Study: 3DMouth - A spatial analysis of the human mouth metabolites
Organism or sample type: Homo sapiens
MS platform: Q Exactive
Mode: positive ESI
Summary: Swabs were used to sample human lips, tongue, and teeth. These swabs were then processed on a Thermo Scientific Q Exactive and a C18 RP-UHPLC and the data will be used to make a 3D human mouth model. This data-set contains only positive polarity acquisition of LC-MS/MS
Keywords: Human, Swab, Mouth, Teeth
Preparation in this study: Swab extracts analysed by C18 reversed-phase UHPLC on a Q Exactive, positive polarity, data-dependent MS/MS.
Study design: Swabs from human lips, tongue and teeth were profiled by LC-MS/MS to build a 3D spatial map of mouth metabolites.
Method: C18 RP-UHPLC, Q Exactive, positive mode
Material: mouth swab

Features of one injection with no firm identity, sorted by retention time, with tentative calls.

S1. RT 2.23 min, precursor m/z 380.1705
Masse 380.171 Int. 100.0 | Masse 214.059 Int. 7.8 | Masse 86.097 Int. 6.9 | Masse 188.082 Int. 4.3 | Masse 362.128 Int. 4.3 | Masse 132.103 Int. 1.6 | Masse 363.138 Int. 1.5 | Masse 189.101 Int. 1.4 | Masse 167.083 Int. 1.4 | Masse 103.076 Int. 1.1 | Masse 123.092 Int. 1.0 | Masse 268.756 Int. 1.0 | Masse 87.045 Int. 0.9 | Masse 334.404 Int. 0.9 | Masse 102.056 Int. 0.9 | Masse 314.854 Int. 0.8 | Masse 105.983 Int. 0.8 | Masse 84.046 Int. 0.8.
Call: Likely formula C18H23N5O3 ([M+Na]+, ion C18H23N5NaO3+). Another ion of the same compound would help confirm this. Confidence 0.73.
Fragment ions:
m/z 380.171 precursor
m/z 214.059 C9H9N3NaO2+
m/z 132.103 C6H14NO2+
m/z 123.092 C7H11N2+
m/z 103.076 C5H11O2+
m/z 102.056 C4H8NO2+
m/z 87.045 C4H7O2+
m/z 86.097 C5H12N+
m/z 84.046 C4H6NO+

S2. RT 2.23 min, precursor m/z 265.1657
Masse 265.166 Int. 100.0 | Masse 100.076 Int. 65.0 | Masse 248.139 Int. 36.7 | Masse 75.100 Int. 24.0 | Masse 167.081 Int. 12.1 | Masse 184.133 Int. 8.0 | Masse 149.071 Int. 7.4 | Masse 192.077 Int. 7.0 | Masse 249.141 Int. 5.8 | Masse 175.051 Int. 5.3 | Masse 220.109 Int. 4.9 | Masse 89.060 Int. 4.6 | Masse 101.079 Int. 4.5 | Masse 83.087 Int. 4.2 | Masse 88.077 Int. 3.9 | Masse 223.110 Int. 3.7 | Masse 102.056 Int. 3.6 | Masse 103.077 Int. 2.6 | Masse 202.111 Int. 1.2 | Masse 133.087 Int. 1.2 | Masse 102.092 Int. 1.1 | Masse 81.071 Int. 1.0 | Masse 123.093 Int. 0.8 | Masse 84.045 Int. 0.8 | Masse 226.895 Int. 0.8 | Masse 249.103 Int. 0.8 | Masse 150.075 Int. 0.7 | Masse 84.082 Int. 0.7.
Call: Likely formula C13H20N4O2 ([M+H]+, ion C13H21N4O2+). Confidence 0.73.
Fragment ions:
m/z 265.166 precursor
m/z 248.139 C13H18N3O2+
m/z 220.109 C11H14N3O2+
m/z 192.077 C9H10N3O2+
m/z 184.133 C10H18NO2+
m/z 167.081 C8H11N2O2+
m/z 149.071 C8H9N2O+
m/z 102.056 C4H8NO2+
m/z 100.076 C5H10NO+
m/z 88.077 C4H10NO+
m/z 83.087 C6H11+

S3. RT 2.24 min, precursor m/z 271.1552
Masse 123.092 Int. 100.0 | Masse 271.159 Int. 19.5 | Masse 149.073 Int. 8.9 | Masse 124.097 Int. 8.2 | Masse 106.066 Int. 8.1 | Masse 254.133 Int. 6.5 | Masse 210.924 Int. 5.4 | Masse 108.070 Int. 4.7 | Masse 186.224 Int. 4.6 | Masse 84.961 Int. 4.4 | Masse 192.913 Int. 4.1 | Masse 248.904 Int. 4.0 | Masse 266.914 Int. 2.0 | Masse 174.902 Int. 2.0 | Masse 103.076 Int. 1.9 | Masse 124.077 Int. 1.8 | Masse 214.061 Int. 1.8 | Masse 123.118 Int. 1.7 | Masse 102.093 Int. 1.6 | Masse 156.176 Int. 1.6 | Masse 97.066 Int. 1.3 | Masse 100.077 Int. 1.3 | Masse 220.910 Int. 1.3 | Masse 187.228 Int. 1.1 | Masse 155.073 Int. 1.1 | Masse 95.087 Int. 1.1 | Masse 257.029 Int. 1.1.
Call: Best ion formula, uncertain: C15H19N4O+. Confidence 0.54.
Ranked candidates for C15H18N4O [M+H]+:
1,3-bis(5-amino-2-methylphenyl)urea, Cc1ccc(N)cc1NC(=O)Nc1cc(N)ccc1C: 0.23
1,3-bis(3-amino-4-methylphenyl)urea, Cc1ccc(NC(=O)Nc2ccc(C)c(N)c2)cc1N: 0.07
other: 0.70
Fragment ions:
m/z 271.159 precursor
m/z 149.073 C8H9N2O+
m/z 123.092 C7H11N2+
m/z 106.066 C7H8N+

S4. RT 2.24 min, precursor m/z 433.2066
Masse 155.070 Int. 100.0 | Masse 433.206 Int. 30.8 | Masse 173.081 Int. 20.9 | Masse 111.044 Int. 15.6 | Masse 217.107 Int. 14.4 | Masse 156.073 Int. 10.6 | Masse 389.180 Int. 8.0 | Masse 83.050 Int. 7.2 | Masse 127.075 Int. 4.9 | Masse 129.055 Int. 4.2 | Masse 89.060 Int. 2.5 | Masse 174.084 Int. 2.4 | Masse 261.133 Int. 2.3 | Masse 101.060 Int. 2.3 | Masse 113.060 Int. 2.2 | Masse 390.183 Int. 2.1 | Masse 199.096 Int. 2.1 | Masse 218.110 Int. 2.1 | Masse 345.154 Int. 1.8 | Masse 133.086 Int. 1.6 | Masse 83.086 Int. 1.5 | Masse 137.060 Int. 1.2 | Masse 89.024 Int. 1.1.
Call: Tentatively 1,4,7,14,17,20-hexaoxacyclohexacosane-8,13,21,26-tetrone, O=C1CCCCC(=O)OCCOCCOC(=O)CCCCC(=O)OCCOCCO1 (C20H32O10, [M+H]+). Confidence 0.67.
Ranked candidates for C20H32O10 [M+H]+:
1,4,7,14,17,20-hexaoxacyclohexacosane-8,13,21,26-tetrone, O=C1CCCCC(=O)OCCOCCOC(=O)CCCCC(=O)OCCOCCO1: 0.67
other: 0.33
Fragment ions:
m/z 433.206 precursor
m/z 389.180 C18H29O9+
m/z 217.107 C10H17O5+
m/z 129.055 C6H9O3+
m/z 127.075 C7H11O2+
m/z 111.044 C6H7O2+
m/z 83.050 C5H7O+

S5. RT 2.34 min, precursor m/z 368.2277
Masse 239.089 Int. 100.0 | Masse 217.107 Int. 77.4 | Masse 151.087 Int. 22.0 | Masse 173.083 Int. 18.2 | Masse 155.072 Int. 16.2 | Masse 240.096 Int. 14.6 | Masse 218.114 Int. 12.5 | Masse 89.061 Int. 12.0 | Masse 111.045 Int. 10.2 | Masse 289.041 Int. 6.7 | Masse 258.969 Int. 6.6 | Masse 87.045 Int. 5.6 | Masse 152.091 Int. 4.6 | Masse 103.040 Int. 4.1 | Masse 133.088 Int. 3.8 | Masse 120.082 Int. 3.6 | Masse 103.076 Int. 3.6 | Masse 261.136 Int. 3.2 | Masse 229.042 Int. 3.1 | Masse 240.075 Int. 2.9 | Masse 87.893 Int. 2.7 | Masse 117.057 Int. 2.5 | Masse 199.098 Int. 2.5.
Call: Fragments with one fitting formula: 89.061 C4H9O2+, 87.045 C4H7O2+. No formula scored well. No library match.

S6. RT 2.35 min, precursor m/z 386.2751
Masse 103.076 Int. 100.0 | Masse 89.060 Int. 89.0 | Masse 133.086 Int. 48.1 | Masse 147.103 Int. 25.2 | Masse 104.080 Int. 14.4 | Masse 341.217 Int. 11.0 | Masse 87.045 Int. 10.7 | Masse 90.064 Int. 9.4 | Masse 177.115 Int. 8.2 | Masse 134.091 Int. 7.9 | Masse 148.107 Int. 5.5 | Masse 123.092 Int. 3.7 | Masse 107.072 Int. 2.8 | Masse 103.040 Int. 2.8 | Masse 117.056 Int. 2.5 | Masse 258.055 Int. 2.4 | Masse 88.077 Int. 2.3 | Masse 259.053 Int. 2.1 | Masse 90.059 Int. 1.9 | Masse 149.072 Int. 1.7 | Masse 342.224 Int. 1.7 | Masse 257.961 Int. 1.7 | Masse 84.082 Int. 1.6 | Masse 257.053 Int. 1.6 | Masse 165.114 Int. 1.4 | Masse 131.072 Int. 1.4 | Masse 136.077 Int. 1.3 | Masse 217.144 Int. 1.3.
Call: Best ion formula, uncertain: C17H40NO8+. Confidence 0.59.
Fragment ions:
m/z 341.217 C15H33O8+
m/z 177.115 C8H17O4+
m/z 147.103 C7H15O3+
m/z 103.076 C5H11O2+
m/z 89.060 C4H9O2+
m/z 87.045 C4H7O2+

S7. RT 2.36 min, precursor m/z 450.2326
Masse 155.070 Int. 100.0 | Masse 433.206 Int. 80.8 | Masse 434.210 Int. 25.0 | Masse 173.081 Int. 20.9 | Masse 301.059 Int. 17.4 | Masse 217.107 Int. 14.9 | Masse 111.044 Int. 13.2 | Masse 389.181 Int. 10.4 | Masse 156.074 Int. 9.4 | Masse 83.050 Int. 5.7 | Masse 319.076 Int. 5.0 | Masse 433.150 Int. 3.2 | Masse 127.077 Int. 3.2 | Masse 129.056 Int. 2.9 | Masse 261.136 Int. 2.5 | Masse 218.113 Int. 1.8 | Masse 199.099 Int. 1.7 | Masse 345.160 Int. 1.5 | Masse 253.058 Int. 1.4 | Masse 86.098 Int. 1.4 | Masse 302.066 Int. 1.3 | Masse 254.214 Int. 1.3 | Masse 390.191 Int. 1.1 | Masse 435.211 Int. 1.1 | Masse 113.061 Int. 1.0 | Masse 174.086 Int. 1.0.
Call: [M+NH4]+ of C20H32O10, probably 1,4,7,14,17,20-hexaoxacyclohexacosane-8,13,21,26-tetrone, O=C1CCCCC(=O)OCCOCCOC(=O)CCCCC(=O)OCCOCCO1. Confidence 0.73.
Ranked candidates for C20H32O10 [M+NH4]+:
1,4,7,14,17,20-hexaoxacyclohexacosane-8,13,21,26-tetrone, O=C1CCCCC(=O)OCCOCCOC(=O)CCCCC(=O)OCCOCCO1: 0.73
other: 0.27
Fragment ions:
m/z 433.206 C20H33O10+
m/z 389.181 C18H29O9+
m/z 217.107 C10H17O5+
m/z 111.044 C6H7O2+
m/z 83.050 C5H7O+

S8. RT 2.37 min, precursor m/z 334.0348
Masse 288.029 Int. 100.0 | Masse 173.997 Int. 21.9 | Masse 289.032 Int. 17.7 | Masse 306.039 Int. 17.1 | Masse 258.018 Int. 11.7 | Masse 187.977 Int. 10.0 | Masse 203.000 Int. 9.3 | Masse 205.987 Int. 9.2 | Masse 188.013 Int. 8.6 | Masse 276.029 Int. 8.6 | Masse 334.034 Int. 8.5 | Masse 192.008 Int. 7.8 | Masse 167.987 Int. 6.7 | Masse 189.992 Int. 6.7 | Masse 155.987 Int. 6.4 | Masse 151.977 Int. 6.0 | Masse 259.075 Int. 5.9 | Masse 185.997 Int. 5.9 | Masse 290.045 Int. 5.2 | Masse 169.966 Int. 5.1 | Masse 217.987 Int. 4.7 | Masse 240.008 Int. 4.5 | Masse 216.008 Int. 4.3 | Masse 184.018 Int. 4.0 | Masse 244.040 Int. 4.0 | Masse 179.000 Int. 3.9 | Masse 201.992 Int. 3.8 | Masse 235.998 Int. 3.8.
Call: Likely iron adduct ion: FeC11H18O8+. Confidence 0.80.

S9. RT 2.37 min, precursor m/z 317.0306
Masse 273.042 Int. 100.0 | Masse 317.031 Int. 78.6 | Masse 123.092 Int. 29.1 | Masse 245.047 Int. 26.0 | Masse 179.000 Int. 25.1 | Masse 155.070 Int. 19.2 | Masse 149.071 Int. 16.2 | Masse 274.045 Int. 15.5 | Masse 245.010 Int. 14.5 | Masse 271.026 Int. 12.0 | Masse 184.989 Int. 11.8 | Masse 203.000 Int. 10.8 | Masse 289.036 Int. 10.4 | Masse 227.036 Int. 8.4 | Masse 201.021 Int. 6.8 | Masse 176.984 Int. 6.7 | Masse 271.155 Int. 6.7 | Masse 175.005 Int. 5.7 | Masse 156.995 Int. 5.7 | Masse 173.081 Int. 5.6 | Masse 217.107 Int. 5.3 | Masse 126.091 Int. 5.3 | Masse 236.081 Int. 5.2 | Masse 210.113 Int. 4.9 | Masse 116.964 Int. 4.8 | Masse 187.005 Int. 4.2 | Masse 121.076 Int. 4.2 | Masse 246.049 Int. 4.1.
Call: Neutral losses: CO to 289.036, CO2 to 273.042, CH2O2 to 271.026, C5H8O4 to 184.989. Formula candidates: C9H15KN2O6P+ (score 0.10, explains 88%). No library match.

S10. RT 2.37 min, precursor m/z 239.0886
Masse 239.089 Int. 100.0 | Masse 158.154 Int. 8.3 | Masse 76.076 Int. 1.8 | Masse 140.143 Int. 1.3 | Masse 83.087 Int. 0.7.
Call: Composition C10H16NaO5+; not identified further. Another ion of the same compound would help confirm this.

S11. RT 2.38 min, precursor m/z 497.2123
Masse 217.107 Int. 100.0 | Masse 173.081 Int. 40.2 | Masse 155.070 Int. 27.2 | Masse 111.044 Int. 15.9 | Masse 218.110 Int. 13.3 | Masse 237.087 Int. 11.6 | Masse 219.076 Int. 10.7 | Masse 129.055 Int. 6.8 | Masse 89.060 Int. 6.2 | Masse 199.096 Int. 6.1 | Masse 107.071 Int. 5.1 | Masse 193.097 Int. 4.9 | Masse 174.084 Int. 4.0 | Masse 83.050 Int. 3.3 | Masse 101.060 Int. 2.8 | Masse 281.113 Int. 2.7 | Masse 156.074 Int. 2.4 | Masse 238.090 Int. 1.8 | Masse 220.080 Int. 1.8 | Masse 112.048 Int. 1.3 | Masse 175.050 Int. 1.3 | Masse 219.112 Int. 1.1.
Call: Likely magnesium adduct ion: MgC17H37N4O9S+. A better scan would help confirm this. Confidence 0.71.

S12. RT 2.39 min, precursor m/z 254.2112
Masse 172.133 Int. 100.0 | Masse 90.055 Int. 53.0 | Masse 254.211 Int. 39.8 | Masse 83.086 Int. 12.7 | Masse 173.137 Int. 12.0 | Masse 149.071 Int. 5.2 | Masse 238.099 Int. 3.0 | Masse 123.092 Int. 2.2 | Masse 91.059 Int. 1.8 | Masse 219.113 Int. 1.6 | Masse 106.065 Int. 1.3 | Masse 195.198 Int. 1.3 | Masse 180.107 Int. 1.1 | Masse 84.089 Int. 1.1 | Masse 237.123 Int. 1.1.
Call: Best ion formula, uncertain: C15H28NO2+. Confidence 0.55.
Fragment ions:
m/z 254.211 precursor
m/z 172.133 C9H18NO2+
m/z 90.055 C3H8NO2+
m/z 83.086 C6H11+

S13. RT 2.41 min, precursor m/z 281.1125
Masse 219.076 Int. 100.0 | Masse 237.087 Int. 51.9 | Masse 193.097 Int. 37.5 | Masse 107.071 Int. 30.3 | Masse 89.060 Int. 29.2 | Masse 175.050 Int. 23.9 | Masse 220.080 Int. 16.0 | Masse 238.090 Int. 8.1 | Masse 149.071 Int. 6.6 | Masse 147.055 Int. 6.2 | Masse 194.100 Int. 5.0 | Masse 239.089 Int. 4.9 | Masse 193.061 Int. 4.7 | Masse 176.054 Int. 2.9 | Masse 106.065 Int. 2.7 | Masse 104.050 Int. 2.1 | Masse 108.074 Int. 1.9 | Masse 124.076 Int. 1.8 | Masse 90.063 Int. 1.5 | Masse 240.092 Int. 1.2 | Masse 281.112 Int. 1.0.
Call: Fragments with one fitting formula: 107.071 C4H11O3+, 89.060 C4H9O2+. No formula scored well. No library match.

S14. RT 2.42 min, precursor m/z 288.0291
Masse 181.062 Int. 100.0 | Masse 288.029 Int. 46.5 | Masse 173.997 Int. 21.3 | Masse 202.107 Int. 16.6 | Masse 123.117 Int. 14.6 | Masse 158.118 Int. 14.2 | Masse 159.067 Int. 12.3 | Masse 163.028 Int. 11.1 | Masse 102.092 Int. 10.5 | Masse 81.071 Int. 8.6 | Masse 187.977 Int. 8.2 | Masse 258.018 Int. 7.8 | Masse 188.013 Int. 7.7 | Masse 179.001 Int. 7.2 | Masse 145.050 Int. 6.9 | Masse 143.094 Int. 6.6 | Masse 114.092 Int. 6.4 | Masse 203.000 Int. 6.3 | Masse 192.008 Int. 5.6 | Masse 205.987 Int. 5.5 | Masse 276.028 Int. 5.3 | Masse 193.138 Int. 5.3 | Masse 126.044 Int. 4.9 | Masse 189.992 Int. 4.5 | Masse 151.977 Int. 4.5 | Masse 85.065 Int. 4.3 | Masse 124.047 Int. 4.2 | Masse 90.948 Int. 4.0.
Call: Fragments with one fitting formula: 81.071 C6H9+. Formula candidates: C11H12Cl2N3O2+ (score 0.08, explains 75%). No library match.

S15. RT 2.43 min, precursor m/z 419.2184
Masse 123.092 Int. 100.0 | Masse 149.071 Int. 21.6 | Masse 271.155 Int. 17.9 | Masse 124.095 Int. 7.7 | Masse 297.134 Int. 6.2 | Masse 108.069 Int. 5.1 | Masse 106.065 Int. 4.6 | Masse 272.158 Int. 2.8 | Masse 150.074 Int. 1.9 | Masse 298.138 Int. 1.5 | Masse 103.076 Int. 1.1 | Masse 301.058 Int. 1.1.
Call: Tentatively Cc1ccc(NC(=O)NC(C)c2ccccn2)cc1NC(=O)NC(C)c1ccccn1 or a related isomer (C23H26N6O2, [M+H]+). Likely class: Benzene and substituted derivatives. Confidence 0.51.
Fragment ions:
m/z 297.134 C16H17N4O2+
m/z 271.155 C15H19N4O+
m/z 149.071 C8H9N2O+
m/z 123.092 C7H11N2+
m/z 106.065 C7H8N+

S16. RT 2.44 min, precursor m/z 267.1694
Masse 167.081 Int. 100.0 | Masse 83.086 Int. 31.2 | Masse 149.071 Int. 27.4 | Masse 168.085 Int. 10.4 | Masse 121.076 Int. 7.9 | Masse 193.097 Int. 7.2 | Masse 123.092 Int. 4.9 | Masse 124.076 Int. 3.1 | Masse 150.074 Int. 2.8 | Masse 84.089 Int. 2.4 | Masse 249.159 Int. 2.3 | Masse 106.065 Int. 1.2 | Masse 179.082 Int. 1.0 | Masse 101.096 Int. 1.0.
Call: Best ion formula, uncertain: C14H23N2O3+. Confidence 0.86.
Fragment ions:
m/z 193.097 C10H13N2O2+
m/z 167.081 C8H11N2O2+
m/z 149.071 C8H9N2O+
m/z 123.092 C7H11N2+
m/z 121.076 C7H9N2+
m/z 83.086 C6H11+

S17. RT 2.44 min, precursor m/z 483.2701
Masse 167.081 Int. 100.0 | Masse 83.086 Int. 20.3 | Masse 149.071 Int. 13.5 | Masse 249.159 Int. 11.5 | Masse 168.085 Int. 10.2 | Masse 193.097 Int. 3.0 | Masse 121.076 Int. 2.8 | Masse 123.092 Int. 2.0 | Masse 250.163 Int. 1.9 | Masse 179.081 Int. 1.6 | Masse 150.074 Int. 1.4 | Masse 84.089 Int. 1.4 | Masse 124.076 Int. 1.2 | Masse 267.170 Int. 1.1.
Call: Fragments with one fitting formula: 83.086 C6H11+. No formula scored well. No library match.

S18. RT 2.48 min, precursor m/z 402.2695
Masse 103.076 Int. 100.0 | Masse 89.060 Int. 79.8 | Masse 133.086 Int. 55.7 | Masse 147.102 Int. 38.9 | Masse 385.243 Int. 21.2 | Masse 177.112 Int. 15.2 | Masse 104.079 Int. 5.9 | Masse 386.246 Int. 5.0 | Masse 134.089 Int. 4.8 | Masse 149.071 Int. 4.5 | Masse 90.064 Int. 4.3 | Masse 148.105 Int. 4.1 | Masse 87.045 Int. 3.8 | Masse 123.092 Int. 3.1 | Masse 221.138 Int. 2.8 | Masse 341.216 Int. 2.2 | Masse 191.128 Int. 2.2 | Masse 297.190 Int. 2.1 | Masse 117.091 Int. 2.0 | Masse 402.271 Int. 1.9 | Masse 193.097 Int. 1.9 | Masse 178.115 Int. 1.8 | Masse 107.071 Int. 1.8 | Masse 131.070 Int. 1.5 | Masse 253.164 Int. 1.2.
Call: [M+NH4]+ of C17H36O9, probably COCCOCCOCCOCCOCCOCCOCCOCCO. Confidence 0.77.
Ranked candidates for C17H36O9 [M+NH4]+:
COCCOCCOCCOCCOCCOCCOCCOCCO: 0.77
other: 0.23
Fragment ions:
m/z 402.271 precursor
m/z 385.243 C17H37O9+
m/z 177.112 C8H17O4+
m/z 147.102 C7H15O3+ (piece *CCOCCOCCOC)
m/z 103.076 C5H11O2+ (piece *CCOCCOC)
m/z 89.060 C4H9O2+

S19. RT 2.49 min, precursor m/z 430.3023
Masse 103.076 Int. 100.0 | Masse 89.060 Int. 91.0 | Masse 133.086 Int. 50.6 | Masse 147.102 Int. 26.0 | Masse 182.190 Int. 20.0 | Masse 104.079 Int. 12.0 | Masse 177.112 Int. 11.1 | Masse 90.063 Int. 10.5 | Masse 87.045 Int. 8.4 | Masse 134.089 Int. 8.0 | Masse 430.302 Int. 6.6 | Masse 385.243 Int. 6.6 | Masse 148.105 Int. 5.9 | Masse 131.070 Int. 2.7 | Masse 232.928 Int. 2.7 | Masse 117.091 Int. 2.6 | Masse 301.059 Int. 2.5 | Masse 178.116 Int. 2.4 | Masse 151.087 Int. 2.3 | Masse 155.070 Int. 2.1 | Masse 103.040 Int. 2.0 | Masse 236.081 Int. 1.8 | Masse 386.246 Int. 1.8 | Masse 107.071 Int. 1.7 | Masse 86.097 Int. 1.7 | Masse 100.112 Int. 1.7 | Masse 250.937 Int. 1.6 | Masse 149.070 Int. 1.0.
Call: Fragments with one fitting formula: 89.060 C4H9O2+, 87.045 C4H7O2+. No formula scored well. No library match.
